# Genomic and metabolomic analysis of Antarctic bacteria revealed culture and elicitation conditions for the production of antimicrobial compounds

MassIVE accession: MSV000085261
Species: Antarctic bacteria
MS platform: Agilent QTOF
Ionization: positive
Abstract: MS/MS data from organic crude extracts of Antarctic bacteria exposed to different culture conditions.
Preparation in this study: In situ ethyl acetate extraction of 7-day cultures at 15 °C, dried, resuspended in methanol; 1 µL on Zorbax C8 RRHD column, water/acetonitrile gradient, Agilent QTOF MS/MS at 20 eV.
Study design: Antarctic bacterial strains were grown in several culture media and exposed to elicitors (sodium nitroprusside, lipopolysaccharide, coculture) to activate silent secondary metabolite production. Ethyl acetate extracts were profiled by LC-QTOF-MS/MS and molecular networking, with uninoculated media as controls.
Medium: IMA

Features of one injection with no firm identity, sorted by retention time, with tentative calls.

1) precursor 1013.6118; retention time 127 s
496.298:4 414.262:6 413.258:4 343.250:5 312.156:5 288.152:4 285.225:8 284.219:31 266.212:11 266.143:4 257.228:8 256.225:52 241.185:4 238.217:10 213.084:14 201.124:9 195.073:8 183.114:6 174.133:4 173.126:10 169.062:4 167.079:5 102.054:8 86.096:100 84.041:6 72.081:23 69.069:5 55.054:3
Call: Small ions: 102.054 C4H8NO2+, 86.096 C5H12N+, 72.081 C4H10N+. Often a marker: 86.096 (leucine or isoleucine immonium); isomers are possible.

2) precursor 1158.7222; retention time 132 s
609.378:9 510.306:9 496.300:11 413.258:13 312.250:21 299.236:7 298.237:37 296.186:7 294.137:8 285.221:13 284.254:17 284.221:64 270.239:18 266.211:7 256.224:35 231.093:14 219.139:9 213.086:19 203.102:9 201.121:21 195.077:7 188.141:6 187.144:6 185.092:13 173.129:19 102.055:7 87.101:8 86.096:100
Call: Small ions: 102.055 C4H8NO2+, 86.096 C5H12N+. Often a marker: 86.096 (leucine or isoleucine immonium); isomers are possible.

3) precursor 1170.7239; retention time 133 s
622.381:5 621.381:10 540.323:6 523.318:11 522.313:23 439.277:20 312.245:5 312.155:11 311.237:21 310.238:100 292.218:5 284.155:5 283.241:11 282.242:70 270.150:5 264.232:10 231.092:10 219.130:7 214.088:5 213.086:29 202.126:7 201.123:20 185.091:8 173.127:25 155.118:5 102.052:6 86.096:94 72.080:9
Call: Small ions: 86.096 C5H12N+, 72.080 C4H10N+. Often a marker: 86.096 (leucine or isoleucine immonium); isomers are possible.

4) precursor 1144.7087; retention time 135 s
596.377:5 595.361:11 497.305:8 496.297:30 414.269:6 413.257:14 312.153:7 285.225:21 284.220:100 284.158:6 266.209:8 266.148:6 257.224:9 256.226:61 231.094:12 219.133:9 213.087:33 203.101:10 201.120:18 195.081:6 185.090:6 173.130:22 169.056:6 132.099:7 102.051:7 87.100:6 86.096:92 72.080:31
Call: Tentative composition C54H98N9O17+. This ion alone may not settle the call.
Annotated peaks: 72.080 C4H10N+ | 86.096 C5H12N+ | 173.130 C8H17N2O2+

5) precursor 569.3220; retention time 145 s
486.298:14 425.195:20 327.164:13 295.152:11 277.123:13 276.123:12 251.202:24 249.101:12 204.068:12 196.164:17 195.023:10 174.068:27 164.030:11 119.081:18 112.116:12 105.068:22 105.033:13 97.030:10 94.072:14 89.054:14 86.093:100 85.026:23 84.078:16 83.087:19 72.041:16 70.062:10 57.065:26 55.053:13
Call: Small ions: 83.087 C6H11+, 55.053 C4H7+.

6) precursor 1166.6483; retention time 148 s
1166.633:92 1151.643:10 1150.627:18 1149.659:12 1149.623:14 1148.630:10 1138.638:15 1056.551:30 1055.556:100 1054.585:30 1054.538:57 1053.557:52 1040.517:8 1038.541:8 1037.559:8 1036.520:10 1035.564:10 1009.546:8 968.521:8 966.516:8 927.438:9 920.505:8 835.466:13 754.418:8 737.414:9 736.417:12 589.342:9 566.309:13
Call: Losses from the precursor: NH3 to 1149.623, H2O to 1148.630.
